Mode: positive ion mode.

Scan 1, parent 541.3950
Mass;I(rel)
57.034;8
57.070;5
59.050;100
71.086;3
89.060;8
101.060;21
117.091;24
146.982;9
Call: [M+H]+ of C27H56O10; best candidate, uncertain: PPG (9), CC(O)COC(C)COC(C)COC(C)COC(C)COC(C)COC(C)COC(C)COC(C)CO. Class: Organooxygen compounds. Eluted at 17.2 min.
Peaks: 57.034: C3H5O+; 57.070: C4H9+; 59.050: C3H7O+; 89.060: C4H9O2+; 101.060: C5H9O2+; 117.091: C6H13O2+
Chance of each structure for C27H56O10 [M+H]+: PPG (9), CC(O)COC(C)COC(C)COC(C)COC(C)COC(C)COC(C)COC(C)COC(C)CO (0.70); something else (0.30)

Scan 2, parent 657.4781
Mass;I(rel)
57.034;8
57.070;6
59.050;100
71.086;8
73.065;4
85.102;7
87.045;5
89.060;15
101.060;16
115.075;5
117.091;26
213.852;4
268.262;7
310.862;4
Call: [M+H]+ of C33H68O12; best candidate, uncertain: PPG (11), CC(O)COC(C)COC(C)COC(C)COC(C)COC(C)COC(C)COC(C)COC(C)COC(C)COC(C)CO. Class: Organooxygen compounds. Eluted at 17.4 min.
Peaks: 57.034: C3H5O+; 57.070: C4H9+; 59.050: C3H7O+; 71.086: C5H11+; 85.102: C6H13+; 87.045: C4H7O2+; 89.060: C4H9O2+; 101.060: C5H9O2+; 115.075: C6H11O2+; 117.091: C6H13O2+
Chance of each structure for C33H68O12 [M+H]+: PPG (11), CC(O)COC(C)COC(C)COC(C)COC(C)COC(C)COC(C)COC(C)COC(C)COC(C)COC(C)CO (0.68); something else (0.32)

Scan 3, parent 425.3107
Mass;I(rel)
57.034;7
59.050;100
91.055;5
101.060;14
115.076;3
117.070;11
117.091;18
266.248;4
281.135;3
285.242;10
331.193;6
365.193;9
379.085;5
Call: [M+H]+ of C21H44O8; best candidate, uncertain: PPG (7), CC(O)COC(C)COC(C)COC(C)COC(C)COC(C)COC(C)CO. Class: Organooxygen compounds. Eluted at 17.3 min.
Peaks: 57.034: C3H5O+; 59.050: C3H7O+; 91.055: C7H7+; 101.060: C5H9O2+; 117.070: C9H9+; 117.091: C6H13O2+
Chance of each structure for C21H44O8 [M+H]+: PPG (7), CC(O)COC(C)COC(C)COC(C)COC(C)COC(C)COC(C)CO (0.70); something else (0.30)

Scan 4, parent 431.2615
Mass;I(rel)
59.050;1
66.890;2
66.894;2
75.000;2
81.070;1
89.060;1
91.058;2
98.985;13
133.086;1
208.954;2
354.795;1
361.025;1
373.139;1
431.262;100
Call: Ion formula probably C20H40NaO8+. Another ion of the same compound would help confirm this. Eluted at 17.3 min.
Peaks: 59.050: C3H7O+; 81.070: C6H9+; 89.060: C4H9O2+; 133.086: C6H13O3+; 431.262: precursor

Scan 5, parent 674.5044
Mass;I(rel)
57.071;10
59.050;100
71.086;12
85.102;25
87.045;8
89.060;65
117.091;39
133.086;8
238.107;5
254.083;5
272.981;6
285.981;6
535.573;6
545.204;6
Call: C33H72NO12+; most likely C33H68O12 as [M+NH4]+. No structure assigned. Class: Organooxygen compounds. Eluted at 17.3 min.
Peaks: 57.071: C4H9+; 59.050: C3H7O+; 71.086: C5H11+; 85.102: C6H13+; 87.045: C4H7O2+; 89.060: C4H9O2+; 117.091: C6H13O2+; 133.086: C6H13O3+; 238.107: C12H16NO4+

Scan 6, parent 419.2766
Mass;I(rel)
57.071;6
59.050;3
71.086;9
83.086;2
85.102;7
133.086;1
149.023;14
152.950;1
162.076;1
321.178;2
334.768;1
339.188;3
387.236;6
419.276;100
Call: By mass alone: 149.023 C8H5O3+, 133.086 C6H13O3+, 85.102 C6H13+, 83.086 C6H11+, 71.086 C5H11+, 57.071 C4H9+. Possible markers: 149.023 (phthalate). Candidate ion formulas, none certain: C23H40NaO5+ (58% of fragment height). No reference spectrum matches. Eluted at 17.1 min.

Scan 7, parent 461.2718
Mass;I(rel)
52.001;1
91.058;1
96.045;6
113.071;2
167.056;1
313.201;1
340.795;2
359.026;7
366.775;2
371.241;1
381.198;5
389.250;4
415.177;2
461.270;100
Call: Likely siloxane background ion. A better scan would help confirm this. Eluted at 17.5 min.

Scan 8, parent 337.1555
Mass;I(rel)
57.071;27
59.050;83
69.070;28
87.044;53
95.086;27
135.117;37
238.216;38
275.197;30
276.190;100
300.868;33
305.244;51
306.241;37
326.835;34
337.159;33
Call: By mass alone: 135.117 C10H15+, 95.086 C7H11+, 87.044 C4H7O2+, 69.070 C5H9+, 57.071 C4H9+. No confident formula. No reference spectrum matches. Eluted at 17.4 min.

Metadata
Organism: Bathymodiolus gladius
Acquired on: Q Exactive
Preparation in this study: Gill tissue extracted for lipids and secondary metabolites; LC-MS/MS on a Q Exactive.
Material: gill tissue
Title: Bathymodiolus comp
